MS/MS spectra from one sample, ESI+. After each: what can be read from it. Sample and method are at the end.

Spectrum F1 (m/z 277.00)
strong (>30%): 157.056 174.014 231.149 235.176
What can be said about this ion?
Reads as inorganic or metal-containing ion. A better scan would help confirm this. Estimated probability 0.78. Retention time: 9.9 min.

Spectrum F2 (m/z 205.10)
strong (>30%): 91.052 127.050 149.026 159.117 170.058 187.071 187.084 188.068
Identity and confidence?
Reads as inorganic or metal-containing ion. A better scan would help confirm this. Estimated probability 0.78. Retention time: 9.9 min.

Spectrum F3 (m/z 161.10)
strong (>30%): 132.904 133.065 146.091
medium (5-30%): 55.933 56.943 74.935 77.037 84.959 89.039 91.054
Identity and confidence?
Reads as inorganic or metal-containing ion. A better scan would help confirm this. Estimated probability 0.78. Retention time: 9.9 min.

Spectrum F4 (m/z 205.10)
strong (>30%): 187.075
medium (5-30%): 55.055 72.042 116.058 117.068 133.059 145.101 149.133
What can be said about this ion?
Reads as inorganic or metal-containing ion. A better scan would help confirm this. Estimated probability 0.78. Retention time: 9.8 min.

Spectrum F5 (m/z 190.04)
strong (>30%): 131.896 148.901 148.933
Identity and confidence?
Reads as inorganic or metal-containing ion. Estimated probability 0.80. Retention time: 9.9 min.

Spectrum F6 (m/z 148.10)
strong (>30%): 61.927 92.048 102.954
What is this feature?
Reads as inorganic or metal-containing ion. A better scan would help confirm this. Estimated probability 0.78. Retention time: 9.9 min.

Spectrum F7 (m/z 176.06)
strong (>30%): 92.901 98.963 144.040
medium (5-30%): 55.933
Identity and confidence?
Reads as inorganic or metal-containing ion. A better scan would help confirm this. Estimated probability 0.78. Retention time: 9.9 min.

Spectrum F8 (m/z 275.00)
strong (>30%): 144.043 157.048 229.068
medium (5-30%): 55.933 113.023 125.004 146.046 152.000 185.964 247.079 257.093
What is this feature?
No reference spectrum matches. No formula scored well. Retention time: 9.9 min.

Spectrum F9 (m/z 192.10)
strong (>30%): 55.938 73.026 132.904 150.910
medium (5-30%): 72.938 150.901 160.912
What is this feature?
Reads as inorganic or metal-containing ion. A better scan would help confirm this. Estimated probability 0.78. Retention time: 9.9 min.

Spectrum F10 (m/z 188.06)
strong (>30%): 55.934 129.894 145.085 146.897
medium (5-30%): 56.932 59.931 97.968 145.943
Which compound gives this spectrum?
Reads as inorganic or metal-containing ion. A better scan would help confirm this. Estimated probability 0.78. Retention time: 9.8 min.

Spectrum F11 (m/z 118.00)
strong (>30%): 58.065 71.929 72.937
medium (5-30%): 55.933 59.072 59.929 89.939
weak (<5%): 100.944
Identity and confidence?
Reads as inorganic or metal-containing ion. Estimated probability 0.80. Retention time: 9.8 min.

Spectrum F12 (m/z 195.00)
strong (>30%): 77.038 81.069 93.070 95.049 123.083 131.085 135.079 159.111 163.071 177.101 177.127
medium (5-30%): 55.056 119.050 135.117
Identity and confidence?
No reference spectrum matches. No formula scored well. Retention time: 9.9 min.

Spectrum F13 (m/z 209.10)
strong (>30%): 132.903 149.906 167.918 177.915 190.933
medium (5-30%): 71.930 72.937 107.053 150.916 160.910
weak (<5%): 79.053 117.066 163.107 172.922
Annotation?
Reads as inorganic or metal-containing ion. Estimated probability 0.80. Retention time: 9.9 min.

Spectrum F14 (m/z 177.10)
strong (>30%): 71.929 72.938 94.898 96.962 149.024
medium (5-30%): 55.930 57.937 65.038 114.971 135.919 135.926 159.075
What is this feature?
Reads as inorganic or metal-containing ion. A better scan would help confirm this. Estimated probability 0.78. Retention time: 9.9 min.

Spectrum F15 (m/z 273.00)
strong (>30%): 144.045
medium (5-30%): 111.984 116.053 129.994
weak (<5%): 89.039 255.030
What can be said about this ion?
Reads as inorganic or metal-containing ion. A better scan would help confirm this. Estimated probability 0.78. Retention time: 9.9 min.

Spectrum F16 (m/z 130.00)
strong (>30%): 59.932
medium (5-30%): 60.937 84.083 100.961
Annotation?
Reads as inorganic or metal-containing ion. A better scan would help confirm this. Estimated probability 0.78. Retention time: 9.8 min.

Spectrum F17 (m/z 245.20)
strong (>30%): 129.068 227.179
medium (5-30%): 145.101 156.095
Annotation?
Reads as inorganic or metal-containing ion. A better scan would help confirm this. Estimated probability 0.78. Retention time: 9.9 min.

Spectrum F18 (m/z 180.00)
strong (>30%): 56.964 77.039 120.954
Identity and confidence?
Reads as inorganic or metal-containing ion. A better scan would help confirm this. Estimated probability 0.78. Retention time: 9.9 min.

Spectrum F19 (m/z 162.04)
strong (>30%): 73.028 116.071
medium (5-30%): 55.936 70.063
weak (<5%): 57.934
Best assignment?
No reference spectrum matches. No formula scored well. Low-mass fragments fit 73.028 C3H5O2+. Retention time: 9.8 min.

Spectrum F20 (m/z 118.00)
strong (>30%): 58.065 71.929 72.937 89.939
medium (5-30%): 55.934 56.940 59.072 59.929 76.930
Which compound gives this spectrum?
Reads as inorganic or metal-containing ion. Estimated probability 0.80. Retention time: 9.9 min.

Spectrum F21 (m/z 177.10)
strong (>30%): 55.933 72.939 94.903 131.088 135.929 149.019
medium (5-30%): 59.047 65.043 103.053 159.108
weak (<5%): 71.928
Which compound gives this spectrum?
Reads as inorganic or metal-containing ion. A better scan would help confirm this. Estimated probability 0.78. Retention time: 9.8 min.

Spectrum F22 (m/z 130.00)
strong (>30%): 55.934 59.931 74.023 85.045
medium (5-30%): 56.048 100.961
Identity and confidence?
Reads as inorganic or metal-containing ion. A better scan would help confirm this. Estimated probability 0.78. Retention time: 9.9 min.

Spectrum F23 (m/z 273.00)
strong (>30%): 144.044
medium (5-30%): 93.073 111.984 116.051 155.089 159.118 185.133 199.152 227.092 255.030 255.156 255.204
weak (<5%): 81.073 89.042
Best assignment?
Reads as inorganic or metal-containing ion. A better scan would help confirm this. Estimated probability 0.78. Retention time: 9.8 min.

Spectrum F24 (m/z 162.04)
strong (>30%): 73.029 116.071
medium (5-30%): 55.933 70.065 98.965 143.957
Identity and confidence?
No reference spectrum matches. No formula scored well. Low-mass fragments fit 73.029 C3H5O2+. Retention time: 9.9 min.

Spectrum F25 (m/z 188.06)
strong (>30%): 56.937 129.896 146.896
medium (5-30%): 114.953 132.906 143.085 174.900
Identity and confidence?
Reads as inorganic or metal-containing ion. Estimated probability 0.80. Retention time: 9.9 min.

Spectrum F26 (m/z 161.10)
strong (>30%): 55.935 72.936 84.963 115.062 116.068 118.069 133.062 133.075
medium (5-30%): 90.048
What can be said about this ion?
Reads as inorganic or metal-containing ion. A better scan would help confirm this. Estimated probability 0.78. Retention time: 9.8 min.

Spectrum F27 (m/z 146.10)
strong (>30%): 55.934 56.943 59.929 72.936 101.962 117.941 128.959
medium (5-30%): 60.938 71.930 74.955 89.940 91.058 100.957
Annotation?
Reads as inorganic or metal-containing ion. Estimated probability 0.80. Retention time: 9.9 min.

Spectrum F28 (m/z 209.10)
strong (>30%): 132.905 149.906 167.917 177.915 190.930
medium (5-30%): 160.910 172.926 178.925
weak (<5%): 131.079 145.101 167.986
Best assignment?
Reads as inorganic or metal-containing ion. Estimated probability 0.80. Retention time: 9.8 min.

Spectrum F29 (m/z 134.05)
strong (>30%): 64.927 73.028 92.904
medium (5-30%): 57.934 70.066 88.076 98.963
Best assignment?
Reads as inorganic or metal-containing ion. A better scan would help confirm this. Estimated probability 0.78. Retention time: 9.9 min.

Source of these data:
Organism: Mus musculus
MS platform: ABI Sciex 5600 TripleTOF
Material: serum
Genotype: Ahr heterozygous (Ahr+/-)
Treatment: none (chow diet)
This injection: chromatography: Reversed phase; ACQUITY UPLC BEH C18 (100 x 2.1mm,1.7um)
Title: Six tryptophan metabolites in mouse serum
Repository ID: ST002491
